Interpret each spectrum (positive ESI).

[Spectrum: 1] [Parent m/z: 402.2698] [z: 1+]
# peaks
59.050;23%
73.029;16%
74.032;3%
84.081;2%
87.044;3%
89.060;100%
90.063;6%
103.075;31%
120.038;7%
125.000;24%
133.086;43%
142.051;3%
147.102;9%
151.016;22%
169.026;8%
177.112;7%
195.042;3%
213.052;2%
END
Fragment formulas: 103.075 C5H11O2+, 89.060 C4H9O2+, 59.050 C3H7O+. Tentatively COCCOCCOCCOCCOCCOCCOCCOCCO (C17H36O9, [M+NH4]+). Likely class: Organooxygen compounds. RT = 2.8 min.
Ranked candidates for C17H36O9 [M+NH4]+: COCCOCCOCCOCCOCCOCCOCCOCCO 0.65; none of these 0.35

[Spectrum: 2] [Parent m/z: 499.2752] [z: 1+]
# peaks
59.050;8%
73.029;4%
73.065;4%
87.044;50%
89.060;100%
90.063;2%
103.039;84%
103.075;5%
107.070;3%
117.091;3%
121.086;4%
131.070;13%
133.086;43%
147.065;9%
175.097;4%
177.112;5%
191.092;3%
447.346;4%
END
Main product ions: 103.039 C4H7O3+, 89.060 C4H9O2+. C22H43O12+; most likely C22H42O12 as [M+H]+. No structure assigned. RT = 2.9 min.
Ranked candidates for C22H42O12 [M+H]+: O=C1COCCOCCOCCOCCOCCOCCOCCOCCOCCOCCO1 (in silico) 0.15; CC(C)(C)OC(=O)COCCOCCOCCOCCOCCOCCOCCOCC(=O)O 0.07; none of these 0.78

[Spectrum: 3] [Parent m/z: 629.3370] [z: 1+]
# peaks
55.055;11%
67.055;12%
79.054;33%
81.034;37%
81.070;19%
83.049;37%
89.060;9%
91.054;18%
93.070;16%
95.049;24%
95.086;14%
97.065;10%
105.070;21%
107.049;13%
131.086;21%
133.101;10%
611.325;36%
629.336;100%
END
By mass alone: 131.086 C10H11+, 105.070 C8H9+, 95.049 C6H7O+, 91.054 C7H7+, 83.049 C5H7O+, 81.070 C6H9+, 81.034 C5H5O+, 79.054 C6H7+. Commonly read as 91.054 (benzyl or tropylium), though other structures fit. Formula: undetermined. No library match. RT = 2.9 min

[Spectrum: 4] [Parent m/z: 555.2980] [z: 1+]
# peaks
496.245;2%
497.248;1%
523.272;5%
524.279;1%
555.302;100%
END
Precursor loses CH4O to 523.272. C23H48NaO13+; most likely C23H48O13 as [M+Na]+. No structure assigned. Another ion of the same compound would help confirm this. RT = 2.9 min

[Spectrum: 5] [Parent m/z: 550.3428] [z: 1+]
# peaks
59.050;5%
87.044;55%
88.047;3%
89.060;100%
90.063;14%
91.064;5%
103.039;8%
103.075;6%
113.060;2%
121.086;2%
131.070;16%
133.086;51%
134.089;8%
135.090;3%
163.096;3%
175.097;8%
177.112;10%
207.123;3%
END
Fragments: 131.070 C6H11O3+, 103.039 C4H7O3+, 89.060 C4H9O2+, 87.044 C4H7O2+. C23H52NO13+; most likely C23H48O13 as [M+NH4]+. No structure assigned. RT = 2.9 min

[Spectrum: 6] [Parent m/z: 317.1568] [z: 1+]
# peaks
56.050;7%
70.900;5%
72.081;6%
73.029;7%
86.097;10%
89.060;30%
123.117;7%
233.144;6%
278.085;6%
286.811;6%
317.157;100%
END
By mass alone: 123.117 C9H15+, 89.060 C4H9O2+, 86.097 C5H12N+, 73.029 C3H5O2+, 72.081 C4H10N+, 56.050 C3H6N+. Commonly read as 89.060 (polyethylene glycol unit), 86.097 (leucine or isoleucine immonium), though other structures fit. Formula: undetermined. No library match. RT = 2.9 min

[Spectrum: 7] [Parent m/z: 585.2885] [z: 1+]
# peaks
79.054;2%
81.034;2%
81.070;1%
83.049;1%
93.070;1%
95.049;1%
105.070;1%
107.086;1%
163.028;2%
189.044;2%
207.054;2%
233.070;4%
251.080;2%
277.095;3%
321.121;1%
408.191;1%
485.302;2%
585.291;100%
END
The ion is C24H50KO13+. Another ion of the same compound would help confirm this. RT = 2.9 min

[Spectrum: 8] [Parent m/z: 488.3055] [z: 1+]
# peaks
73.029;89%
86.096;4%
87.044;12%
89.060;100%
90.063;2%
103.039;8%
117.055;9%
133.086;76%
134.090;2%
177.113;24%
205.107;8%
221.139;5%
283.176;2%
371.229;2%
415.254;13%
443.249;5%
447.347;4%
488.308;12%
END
Main product ions: 415.254 C18H39O10+, 89.060 C4H9O2+, 73.029 C3H5O2+. C21H46NO11+; most likely C21H42O11 as [M+NH4]+. No structure assigned. RT = 2.9 min.
Ranked candidates: CCOC(=O)CCOCCOCCOCCOCCOCCOCCOCCOCCO as [M+NH4]+ 0.27; OCCOCCOCCOCCOCCOCCOCCOCCOCCOCC1CO1 as [M+NH4]+ 0.07; NCOCCOCCOCCOCCOCCOCCOCCOCCOCCOCCO as [M+H]+ 0.03; O=CCCOCCOCCOCCOCCOCCOCCOCCOCCOCCO as [M+NH4]+ (in silico) 0.03; none of these 0.60

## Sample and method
Sample origin: Homo sapiens
MS platform: Q Exactive
This injection: method: C18 RP-UHPLC Q Exactive positive; material: feces; extract: 100% water; swab type: S1
Dataset: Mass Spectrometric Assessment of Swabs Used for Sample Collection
